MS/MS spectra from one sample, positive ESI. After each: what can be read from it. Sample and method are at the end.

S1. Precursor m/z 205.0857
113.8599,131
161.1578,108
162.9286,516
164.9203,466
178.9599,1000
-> Reads as inorganic or metal-containing ion. A better scan would help confirm this. (p = 0.78). Retention time: 338 s.

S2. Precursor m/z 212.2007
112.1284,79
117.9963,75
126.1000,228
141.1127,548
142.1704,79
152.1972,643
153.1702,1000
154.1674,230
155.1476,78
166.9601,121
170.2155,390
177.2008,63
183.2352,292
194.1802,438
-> Best ion formula, uncertain: C13H26NO+. A better scan would help confirm this. Much of the strong signal is not assigned to this ion. Retention time: 340 s.

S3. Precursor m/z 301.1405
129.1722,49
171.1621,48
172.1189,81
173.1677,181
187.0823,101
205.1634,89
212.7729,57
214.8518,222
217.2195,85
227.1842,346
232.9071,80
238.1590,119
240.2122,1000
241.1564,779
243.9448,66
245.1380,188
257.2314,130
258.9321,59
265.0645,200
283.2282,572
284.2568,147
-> Best ion formula, uncertain: C16H22NaO4+. A better scan would help confirm this. Much of the strong signal is not assigned to this ion. Retention time: 344 s.

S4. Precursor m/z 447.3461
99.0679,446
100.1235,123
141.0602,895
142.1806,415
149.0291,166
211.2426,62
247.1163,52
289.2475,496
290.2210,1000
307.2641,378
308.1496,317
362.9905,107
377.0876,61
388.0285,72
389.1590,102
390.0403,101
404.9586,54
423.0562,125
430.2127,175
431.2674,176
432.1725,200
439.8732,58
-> Best ion formula, uncertain: C28H47O4+. Much of the strong signal is not assigned to this ion. Retention time: 355 s.

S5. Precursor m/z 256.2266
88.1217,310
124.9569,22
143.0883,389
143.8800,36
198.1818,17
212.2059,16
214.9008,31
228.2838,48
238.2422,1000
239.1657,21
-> Best ion formula, uncertain: C15H30NO2+. Much of the strong signal is not assigned to this ion. Retention time: 361 s.

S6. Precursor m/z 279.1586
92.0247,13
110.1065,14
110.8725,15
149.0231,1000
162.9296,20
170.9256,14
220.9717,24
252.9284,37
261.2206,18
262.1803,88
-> C16H23O4+; most likely C16H22O4 as [M+H]+. No structure assigned. A better scan would help confirm this. (p = 0.91). Retention time: 362 s.
Structure candidates for C16H22O4 [M+H]+, most likely first: Dibutyl phthalate, CCCCOC(=O)c1ccccc1C(=O)OCCCC, p=0.30; Diisobutyl phthalate, CC(C)COC(=O)c1ccccc1C(=O)OCC(C)C, p=0.10; MEHP, CCCCC(CC)COC(=O)c1ccccc1C(=O)O, p=0.07; Octyl hydrogen phthalate, CCCCCCCCOC(=O)c1ccccc1C(=O)O, p=0.05; other, p=0.48
Assigned peaks: 149.0231 = C8H5O3+

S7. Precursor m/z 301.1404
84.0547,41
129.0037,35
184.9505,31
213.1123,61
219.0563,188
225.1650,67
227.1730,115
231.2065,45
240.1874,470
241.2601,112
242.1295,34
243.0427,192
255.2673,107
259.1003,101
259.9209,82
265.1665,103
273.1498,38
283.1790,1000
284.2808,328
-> Ion formula C16H22NaO4+; adduct and structure open. This ion alone may not settle the call. Much of the strong signal is not assigned to this ion. Retention time: 370 s.

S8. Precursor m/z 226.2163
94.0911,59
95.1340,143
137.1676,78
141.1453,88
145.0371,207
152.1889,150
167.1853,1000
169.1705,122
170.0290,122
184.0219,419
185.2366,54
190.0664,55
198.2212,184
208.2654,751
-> Mass differences fit CO to 198.2212. Formula: undetermined. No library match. Retention time: 373 s.

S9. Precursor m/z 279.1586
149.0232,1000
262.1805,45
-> C16H23O4+; most likely C16H22O4 as [M+H]+. No structure assigned. (p = 0.81). Retention time: 375 s.
Structure candidates for C16H22O4 [M+H]+, most likely first: Dibutyl phthalate, CCCCOC(=O)c1ccccc1C(=O)OCCCC, p=0.26; Octyl hydrogen phthalate, CCCCCCCCOC(=O)c1ccccc1C(=O)O, p=0.07; Diisobutyl phthalate, CC(C)COC(=O)c1ccccc1C(=O)OCC(C)C, p=0.06; other, p=0.61
Assigned peaks: 149.0232 = C8H5O3+

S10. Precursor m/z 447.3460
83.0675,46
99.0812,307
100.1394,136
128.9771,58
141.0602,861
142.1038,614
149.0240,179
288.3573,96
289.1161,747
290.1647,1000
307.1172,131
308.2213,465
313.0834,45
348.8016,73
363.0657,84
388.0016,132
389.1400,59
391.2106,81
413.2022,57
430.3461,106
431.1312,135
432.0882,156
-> Best ion formula, uncertain: C28H47O4+. Much of the strong signal is not assigned to this ion. Retention time: 381 s.

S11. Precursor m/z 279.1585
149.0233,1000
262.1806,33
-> C16H23O4+; most likely C16H22O4 as [M+H]+. No structure assigned. Likely class: Benzene and substituted derivatives. (p = 0.83). Retention time: 388 s.
Structure candidates for C16H22O4 [M+H]+, most likely first: Dibutyl phthalate, CCCCOC(=O)c1ccccc1C(=O)OCCCC, p=0.26; Octyl hydrogen phthalate, CCCCCCCCOC(=O)c1ccccc1C(=O)O, p=0.06; Diisobutyl phthalate, CC(C)COC(=O)c1ccccc1C(=O)OCC(C)C, p=0.06; other, p=0.62
Assigned peaks: 149.0233 = C8H5O3+

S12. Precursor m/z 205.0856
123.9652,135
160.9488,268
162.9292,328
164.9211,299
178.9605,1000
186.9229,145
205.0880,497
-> Reads as inorganic or metal-containing ion. (p = 0.80). Retention time: 389 s.

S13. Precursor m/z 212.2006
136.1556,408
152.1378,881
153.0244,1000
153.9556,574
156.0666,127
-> Best ion formula, uncertain: C13H26NO+. Much of the strong signal is not assigned to this ion. Retention time: 392 s.

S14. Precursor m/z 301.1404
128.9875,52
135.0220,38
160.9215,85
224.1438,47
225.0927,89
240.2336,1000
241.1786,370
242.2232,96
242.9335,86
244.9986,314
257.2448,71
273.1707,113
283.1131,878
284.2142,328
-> Ion formula C16H22NaO4+; adduct and structure open. This ion alone may not settle the call. Much of the strong signal is not assigned to this ion. Retention time: 396 s.

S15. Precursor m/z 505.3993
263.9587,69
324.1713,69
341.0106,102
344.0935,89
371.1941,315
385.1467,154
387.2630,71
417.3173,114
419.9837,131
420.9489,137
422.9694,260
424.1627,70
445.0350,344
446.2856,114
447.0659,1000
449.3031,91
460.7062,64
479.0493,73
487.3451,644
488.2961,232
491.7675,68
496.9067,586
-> Best ion formula, uncertain: C30H53N2O4+. A better scan would help confirm this. Much of the strong signal is not assigned to this ion. Retention time: 397 s.

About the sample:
Instrument: LTQ Velos ETD
Study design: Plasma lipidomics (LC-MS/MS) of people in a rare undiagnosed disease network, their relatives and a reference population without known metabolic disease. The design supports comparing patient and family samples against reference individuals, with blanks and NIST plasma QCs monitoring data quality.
Method: LC-MS/MS lipidomics positive mode
Run type: blank
Dataset: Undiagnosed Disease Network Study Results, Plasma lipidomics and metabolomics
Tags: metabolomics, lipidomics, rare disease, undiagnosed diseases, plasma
